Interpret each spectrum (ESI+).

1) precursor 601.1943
strong (>30%): 277.0897 [C9H18NaO8+] 601.1960 [C21H38NaO18+ (precursor)]
medium (5-30%): 85.0286 [C4H5O2+] 261.0273 270.0339 289.0077 310.0135 321.0491 370.0334 439.1435 [C15H28NaO13+ loss of C6H10O5]
weak (<5%): 98.9755 156.0236 240.0232 252.9944 279.0384 319.0178 347.0961 [C12H20NaO10+] 376.1558
Call: Tentative composition C21H38NaO18+. (p = 0.78). Elutes at 18 s.
Ranked candidates for C21H38O18 [M+Na]+: OCC(O)COC1OC(CO)C(O)C(OC2OC(CO)C(OC3OC(CO)C(O)C(O)C3O)C(O)C2O)C1O 0.07; OCC(CO)OC1OC(CO)C(O)C(O)C1OC1OC(CO)C(O)C(O)C1OC1OC(CO)C(O)C(O)C1O 0.06; OCC(O)COC1OC(CO)C(OC2OC(COC3OC(CO)C(O)C(O)C3O)C(O)C(O)C2O)C(O)C1O (in silico) 0.03; not listed 0.84

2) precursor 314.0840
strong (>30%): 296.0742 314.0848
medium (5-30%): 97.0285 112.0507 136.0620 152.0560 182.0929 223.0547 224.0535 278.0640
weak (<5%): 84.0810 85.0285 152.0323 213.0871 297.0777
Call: Precursor loses H2O to 296.0742. Fragments with one fitting formula: 136.0620 C5H6N5+, 112.0507 C4H6N3O+, 97.0285 C5H5O2+, 85.0285 C4H5O2+. Formula: undetermined. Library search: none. Elutes at 19 s.

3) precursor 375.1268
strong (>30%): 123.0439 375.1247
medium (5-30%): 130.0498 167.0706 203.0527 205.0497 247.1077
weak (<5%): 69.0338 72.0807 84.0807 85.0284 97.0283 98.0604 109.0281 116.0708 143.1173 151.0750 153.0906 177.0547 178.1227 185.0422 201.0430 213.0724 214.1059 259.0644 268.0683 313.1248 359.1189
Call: Fragments with one fitting formula: 167.0706 C9H11O3+, 130.0498 C5H8NO3+, 123.0439 C7H7O2+, 116.0708 C5H10NO2+, 109.0281 C6H5O2+, 98.0604 C5H8NO+, 97.0283 C5H5O2+, 85.0284 C4H5O2+, 84.0807 C5H10N+, 72.0807 C4H10N+, 69.0338 C4H5O+. Formula: undetermined. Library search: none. Elutes at 32 s.

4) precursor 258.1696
strong (>30%): 84.0809 [C5H10N+ loss of C8H14O4] 86.0602 [C4H8NO+ loss of C9H16O3] 240.1597 [C13H22NO3+ loss of H2O] 258.1702 [C13H24NO4+ (precursor)]
medium (5-30%): 70.0653 [C4H8N+ loss of C9H16O4] 83.0492 [C5H7O+ loss of C8H17NO3] 85.0284 [C4H5O2+ loss of C9H19NO2] 97.0285 [C5H5O2+ loss of C8H19NO2] 97.0649 [C6H9O+ loss of C7H15NO3] 99.0441 [C5H7O2+ loss of C8H17NO2] 100.0757 [C5H10NO+ loss of C8H14O3] 104.1071 [C5H14NO+ loss of C8H10O3] 116.0706 [C5H10NO2+ loss of C8H14O2] 123.0806 124.0759 [C7H10NO+ loss of C6H14O3] 130.0862 [C6H12NO2+ loss of C7H12O2] 140.1071 [C8H14NO+ loss of C5H10O3] 160.9899 173.0123 173.0711 179.0293 182.1176 [C10H16NO2+ loss of C3H8O2] 191.0229 200.1288 [C10H18NO3+ loss of C3H6O] 212.1291 [C11H18NO3+ loss of C2H6O] 222.1503 231.0540 240.1228
Call: C13H24NO4+; most likely C13H23NO4 as [M+H]+. No structure assigned. This scan alone may not settle the call. (p = 0.76). Elutes at 27 s.

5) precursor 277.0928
strong (>30%): 123.0442 [C7H7O2+ loss of C5H6N4O2] 176.0821 [C9H10N3O+ loss of C3H3NO3] 232.0719 [C11H10N3O3+ loss of CH3NO] 249.0980 [C11H13N4O3+ loss of CO] 277.0930 [C12H13N4O4+ (precursor)]
medium (5-30%): 69.0338 [C4H5O+] 85.0285 [C4H5O2+ loss of C8H8N4O2] 86.0602 [C4H8NO+ loss of C8H5N3O3] 86.0967 88.0395 [C3H6NO2+ loss of C9H7N3O2] 97.0286 [C5H5O2+ loss of C7H8N4O2] 99.0442 [C5H7O2+ loss of C7H6N4O2] 104.1069 116.0706 132.1022 141.0912 159.1021 179.0005 212.1280 230.1389 258.1360 258.1693
weak (<5%): 81.0337 [C5H5O+ loss of C7H8N4O3] 83.0492 [C5H7O+ loss of C7H6N4O3] 87.0442 [C4H7O2+ loss of C8H6N4O2] 97.0652 [C6H9O+ loss of C6H4N4O3] 161.0837 164.0711 [C9H10NO2+ loss of C3H3N3O2]
Call: C12H13N4O4+; most likely C12H12N4O4 as [M+H]+. No structure assigned. (p = 0.77). Elutes at 28 s.

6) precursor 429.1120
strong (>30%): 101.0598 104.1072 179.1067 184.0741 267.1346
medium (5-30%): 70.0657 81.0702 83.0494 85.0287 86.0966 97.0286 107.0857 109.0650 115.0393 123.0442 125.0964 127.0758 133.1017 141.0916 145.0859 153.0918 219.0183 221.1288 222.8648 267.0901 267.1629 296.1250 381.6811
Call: Fragments with one fitting formula: 145.0859 C7H13O3+, 141.0916 C8H13O2+, 133.1017 C10H13+, 127.0758 C7H11O2+, 123.0442 C7H7O2+, 115.0393 C5H7O3+, 109.0650 C7H9O+, 107.0857 C8H11+, 104.1072 C5H14NO+, 101.0598 C5H9O2+, 97.0286 C5H5O2+, 86.0966 C5H12N+, 85.0287 C4H5O2+, 83.0494 C5H7O+, 81.0702 C6H9+, 70.0657 C4H8N+. Formula: undetermined. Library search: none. Elutes at 26 s.

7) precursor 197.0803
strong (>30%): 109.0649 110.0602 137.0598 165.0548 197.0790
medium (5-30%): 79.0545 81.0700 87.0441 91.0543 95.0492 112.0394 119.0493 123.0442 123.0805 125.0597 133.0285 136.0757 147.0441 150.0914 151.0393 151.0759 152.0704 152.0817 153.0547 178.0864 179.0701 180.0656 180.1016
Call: Precursor loses CH4O to 165.0548, C2H6O to 151.0393, C2H4O2 to 137.0598. Candidate ion formulas, none certain: C10H13O4+ (73% of fragment height). Top candidate: [M+H]+ of C10H12O4. If C10H13O4+: peaks explained: 179.0701 C10H11O3+, 165.0548 C9H9O3+, 153.0547 C8H9O3+, 151.0759 C9H11O2+, 151.0393 C8H7O3+, 147.0441 C9H7O2+, 137.0598 C8H9O2+, 133.0285 C8H5O2+, 125.0597 C7H9O2+, 123.0442 C7H7O2+, 119.0493 C8H7O+, 109.0649 C7H9O+, 95.0492 C6H7O+, 91.0543 C7H7+, 87.0441 C4H7O2+, 81.0700 C6H9+, 79.0545 C6H7+. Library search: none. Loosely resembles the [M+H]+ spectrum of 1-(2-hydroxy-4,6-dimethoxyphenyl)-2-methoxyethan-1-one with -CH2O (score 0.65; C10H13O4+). Elutes at 24 s.

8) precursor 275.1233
strong (>30%): 113.0710 [C5H9N2O+ loss of C6H10O5]
medium (5-30%): 85.0285 [C4H5O2+ loss of C7H14N2O4] 86.0966 [C5H12N+ loss of C6H7NO6] 95.0604 [C5H7N2+ loss of C6H12O6] 97.0285 [C5H5O2+ loss of C6H14N2O4] 114.0550 [C5H8NO2+ loss of C6H11NO4] 127.0390 [C6H7O3+ loss of C5H12N2O3] 130.0500 [C5H8NO3+ loss of C6H11NO3] 132.1019 [C6H14NO2+ loss of C5H5NO4] 230.1389 258.1337 275.1225 [C11H19N2O6+ (precursor)]
weak (<5%): 212.1282
Call: Tentative composition C11H19N2O6+. (p = 0.63). Elutes at 20 s.

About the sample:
Instrument: Q Exactive
Study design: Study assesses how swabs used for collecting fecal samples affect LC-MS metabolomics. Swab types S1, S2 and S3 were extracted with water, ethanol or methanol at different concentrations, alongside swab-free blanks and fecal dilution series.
This injection: method: C18 RP-UHPLC Q Exactive positive; run type: blank
Data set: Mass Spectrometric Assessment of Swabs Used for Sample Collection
